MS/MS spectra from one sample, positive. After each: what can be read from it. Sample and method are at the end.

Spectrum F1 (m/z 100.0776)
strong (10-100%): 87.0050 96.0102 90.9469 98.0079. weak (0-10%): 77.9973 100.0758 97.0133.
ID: Best ion formula, uncertain: C5H10NO+. Some main peaks are unassigned, so the spectrum may be mixed. It comes off at 899 s.

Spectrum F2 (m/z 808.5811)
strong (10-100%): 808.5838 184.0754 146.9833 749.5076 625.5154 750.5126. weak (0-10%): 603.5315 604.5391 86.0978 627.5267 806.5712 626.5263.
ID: A weak lead: PC 38:6, C46H80NO8P, [M+H]+. The selected precursor is its M+2 isotope peak. It comes off at 873 s.

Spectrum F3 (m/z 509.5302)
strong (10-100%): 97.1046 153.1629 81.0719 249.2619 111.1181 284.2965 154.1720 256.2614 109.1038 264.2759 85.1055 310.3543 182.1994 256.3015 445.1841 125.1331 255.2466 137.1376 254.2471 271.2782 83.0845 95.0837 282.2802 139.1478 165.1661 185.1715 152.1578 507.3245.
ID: Best ion formula, uncertain: C34H69O2+. It comes off at 807 s.

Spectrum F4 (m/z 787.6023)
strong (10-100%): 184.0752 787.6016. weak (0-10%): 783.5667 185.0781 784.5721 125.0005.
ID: Best ion formula, uncertain: C44H85NO8P+. The selected precursor is its M+1 isotope peak. It comes off at 811 s.

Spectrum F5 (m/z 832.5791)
strong (10-100%): 184.0758 832.5789 649.5171 146.9817 [C2H5NaO4P+] 773.5073 [C43H75NaO8P+ (C3H9N lost)]. weak (0-10%): 650.5206 774.5070 [C42H74NNaO8P+ (C4H10 lost)] 185.0784 125.0005 181.0294.
ID: Best ion formula, uncertain: C46H84NNaO8P+. It comes off at 778 s.

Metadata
Source: Mus musculus
Mass spectrometer: maXis
Study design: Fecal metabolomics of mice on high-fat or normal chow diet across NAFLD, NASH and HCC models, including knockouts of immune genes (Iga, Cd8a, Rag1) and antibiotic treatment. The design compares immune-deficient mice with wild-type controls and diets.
Health: NASH, HCC, CD8KO
Time: 11 months
Antibiotics: none
Extract: ethanol-water (9:1)
Treatment: high-fat diet
Genotype: Cd8a knockout
Strain: C57Bl/6
Method: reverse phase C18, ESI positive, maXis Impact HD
Material: feces
Data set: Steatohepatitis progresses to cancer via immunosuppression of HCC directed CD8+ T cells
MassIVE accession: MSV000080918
